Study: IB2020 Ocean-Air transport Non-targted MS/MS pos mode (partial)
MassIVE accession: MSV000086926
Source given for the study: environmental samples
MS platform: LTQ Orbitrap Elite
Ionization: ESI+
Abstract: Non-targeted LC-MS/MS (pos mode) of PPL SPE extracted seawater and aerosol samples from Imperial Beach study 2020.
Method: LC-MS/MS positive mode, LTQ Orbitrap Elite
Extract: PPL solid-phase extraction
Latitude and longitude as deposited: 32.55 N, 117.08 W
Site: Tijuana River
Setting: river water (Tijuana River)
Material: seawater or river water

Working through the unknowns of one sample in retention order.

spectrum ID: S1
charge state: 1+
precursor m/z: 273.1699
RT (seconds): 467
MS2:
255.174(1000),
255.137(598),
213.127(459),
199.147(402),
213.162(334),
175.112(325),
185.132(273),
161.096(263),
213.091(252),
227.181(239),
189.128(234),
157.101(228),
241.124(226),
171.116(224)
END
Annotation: The ion is C14H25O5+. This ion alone may not settle the call.

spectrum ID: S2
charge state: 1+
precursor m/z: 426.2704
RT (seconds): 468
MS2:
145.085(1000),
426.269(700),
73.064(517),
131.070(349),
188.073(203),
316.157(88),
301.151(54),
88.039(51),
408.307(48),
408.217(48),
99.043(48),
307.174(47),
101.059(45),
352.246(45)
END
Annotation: Formula candidates: C19H40NO9+, score 0.56. Under C19H40NO9+: assigned ions: 307.174 C14H27O7+, 145.085 C7H13O3+, 131.070 C6H11O3+, 101.059 C5H9O2+, 99.043 C5H7O2+, 73.064 C4H9O+.

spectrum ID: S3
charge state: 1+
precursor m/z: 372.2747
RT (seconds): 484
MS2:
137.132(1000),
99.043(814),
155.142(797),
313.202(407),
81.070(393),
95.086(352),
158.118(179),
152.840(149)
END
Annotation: Formula candidates: C20H38NO5+, score 0.85. Under C20H38NO5+: fragments: 155.142 C10H19O+, 137.132 C10H17+, 99.043 C5H7O2+, 95.086 C7H11+, 81.070 C6H9+.

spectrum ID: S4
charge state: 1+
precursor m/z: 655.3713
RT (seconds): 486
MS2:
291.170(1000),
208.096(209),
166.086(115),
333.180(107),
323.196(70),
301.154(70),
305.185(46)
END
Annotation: Ion formula probably C35H51N4O8+.
Fragment ions: 166.086 = C9H12NO2+; 208.096 = C11H14NO3+; 291.170 = C16H23N2O3+; 301.154 = C17H21N2O3+; 305.185 = C17H25N2O3+; 323.196 = C17H27N2O4+; 333.180 = C18H25N2O4+

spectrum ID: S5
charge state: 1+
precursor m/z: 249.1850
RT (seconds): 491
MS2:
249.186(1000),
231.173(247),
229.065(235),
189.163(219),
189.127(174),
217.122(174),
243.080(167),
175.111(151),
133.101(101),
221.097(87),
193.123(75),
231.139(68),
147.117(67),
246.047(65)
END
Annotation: Ion formula probably C16H25O2+.

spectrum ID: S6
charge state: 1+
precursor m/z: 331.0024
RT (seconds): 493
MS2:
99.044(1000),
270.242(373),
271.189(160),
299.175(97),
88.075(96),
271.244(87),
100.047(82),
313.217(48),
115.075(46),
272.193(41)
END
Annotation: Small ions: 99.044 C5H7O2+, 88.075 C4H10NO+.

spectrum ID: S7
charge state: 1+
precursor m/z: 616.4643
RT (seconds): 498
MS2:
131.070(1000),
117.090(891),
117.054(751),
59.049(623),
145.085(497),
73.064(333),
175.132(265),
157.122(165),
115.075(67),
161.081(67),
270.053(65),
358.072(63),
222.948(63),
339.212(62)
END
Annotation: Tentatively PPG (10), CC(O)COC(C)COC(C)COC(C)COC(C)COC(C)COC(C)COC(C)COC(C)COC(C)CO (C30H62O11, [M+NH4]+). Class: Organooxygen compounds.
Fragment ions: 59.049 = C3H7O+; 73.064 = C4H9O+; 115.075 = C6H11O2+; 117.054 = C5H9O3+; 117.090 = C6H13O2+; 131.070 = C6H11O3+; 145.085 = C7H13O3+; 157.122 = C9H17O2+; 161.081 = C7H13O4+; 175.132 = C9H19O3+
Ranked candidates for C30H62O11 [M+NH4]+: PPG (10), CC(O)COC(C)COC(C)COC(C)COC(C)COC(C)COC(C)COC(C)COC(C)COC(C)CO (0.52); something else (0.48)

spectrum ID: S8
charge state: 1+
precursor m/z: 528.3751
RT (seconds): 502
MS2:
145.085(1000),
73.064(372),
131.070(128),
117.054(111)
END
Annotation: Ion C25H54NO10+, likely [M+NH4]+ of C25H50O10; structure open.
Fragment ions: 73.064 = C4H9O+; 117.054 = C5H9O3+; 131.070 = C6H11O3+; 145.085 = C7H13O3+

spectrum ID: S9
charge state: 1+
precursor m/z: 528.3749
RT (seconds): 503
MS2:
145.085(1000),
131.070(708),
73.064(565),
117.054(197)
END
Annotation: Ion C25H54NO10+, likely [M+NH4]+ of C25H50O10; structure open. This scan alone may not settle the call.
Fragment ions: 73.064 = C4H9O+; 117.054 = C5H9O3+; 131.070 = C6H11O3+; 145.085 = C7H13O3+

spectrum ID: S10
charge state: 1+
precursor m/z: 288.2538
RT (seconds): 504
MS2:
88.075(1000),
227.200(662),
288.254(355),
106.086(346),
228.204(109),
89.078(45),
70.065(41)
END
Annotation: [M+H]+ of C16H33NO3; a weak lead is Lauryl diethanolamide, CCCCCCCCCCCC(=O)N(CCO)CCO or something close to it. Class: Fatty Acyls.
Fragment ions: 70.065 = C4H8N+; 88.075 = C4H10NO+; 106.086 = C4H12NO2+; 227.200 = C14H27O2+ (C2H7NO lost); 288.254 = precursor
Ranked candidates for C16H33NO3 [M+H]+: Lauryl diethanolamide, CCCCCCCCCCCC(=O)N(CCO)CCO (0.61); 2-(2-hydroxyethylamino)ethyl dodecanoate, CCCCCCCCCCCC(=O)OCCNCCO (0.06); something else (0.33)

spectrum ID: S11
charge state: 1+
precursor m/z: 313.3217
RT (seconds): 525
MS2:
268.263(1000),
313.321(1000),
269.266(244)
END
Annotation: [M+H]+ of C19H40N2O; probably N-[3-(dimethylamino)propyl]tetradecanamide, CCCCCCCCCCCCCC(=O)NCCCN(C)C or a near isomer. Class: Fatty Acyls.
Fragment ions: 268.263 = C17H34NO+ (C2H7N lost); 313.321 = precursor
Ranked candidates for C19H40N2O [M+H]+: N-[3-(dimethylamino)propyl]tetradecanamide, CCCCCCCCCCCCCC(=O)NCCCN(C)C (0.81); something else (0.19)

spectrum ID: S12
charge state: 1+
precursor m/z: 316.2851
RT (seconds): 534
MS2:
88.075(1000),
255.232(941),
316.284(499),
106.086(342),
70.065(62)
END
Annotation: Ion C18H38NO3+, likely [M+H]+ of C18H37NO3; structure open. Class: Fatty Acyls.
Fragment ions: 70.065 = C4H8N+; 88.075 = C4H10NO+; 106.086 = C4H12NO2+; 255.232 = C16H31O2+ (C2H7NO lost); 316.284 = precursor
Ranked candidates for C18H37NO3 [M+H]+: N,N-bis(2-hydroxyethyl)tetradecanamide, CCCCCCCCCCCCCC(=O)N(CCO)CCO (0.30); something else (0.70)

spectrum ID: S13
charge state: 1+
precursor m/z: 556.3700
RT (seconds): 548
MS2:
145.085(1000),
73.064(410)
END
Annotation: Ion C26H54NO11+, likely [M+NH4]+ of C26H50O11; structure open.
Fragment ions: 73.064 = C4H9O+; 145.085 = C7H13O3+

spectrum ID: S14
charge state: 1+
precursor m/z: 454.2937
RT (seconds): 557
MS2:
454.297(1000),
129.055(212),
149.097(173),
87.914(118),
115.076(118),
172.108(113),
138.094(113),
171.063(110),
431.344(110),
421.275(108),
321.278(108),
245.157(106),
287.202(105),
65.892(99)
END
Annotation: The ion is C21H45NO7P+. This scan alone may not settle the call.

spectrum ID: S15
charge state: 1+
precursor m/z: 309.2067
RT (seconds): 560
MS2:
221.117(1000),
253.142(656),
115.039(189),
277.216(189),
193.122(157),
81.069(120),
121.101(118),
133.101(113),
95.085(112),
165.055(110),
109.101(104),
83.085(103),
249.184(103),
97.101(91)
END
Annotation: Ion C18H29O4+, likely [M+H]+ of C18H28O4; structure open.
Fragment ions: 81.069 = C6H9+; 83.085 = C6H11+; 95.085 = C7H11+; 97.101 = C7H13+; 109.101 = C8H13+; 115.039 = C5H7O3+; 121.101 = C9H13+; 133.101 = C10H13+; 165.055 = C9H9O3+; 193.122 = C12H17O2+; 221.117 = C13H17O3+ (C5H12O lost); 249.184 = C16H25O2+ (C2H4O2 lost); 253.142 = C14H21O4+ (C4H8 lost)
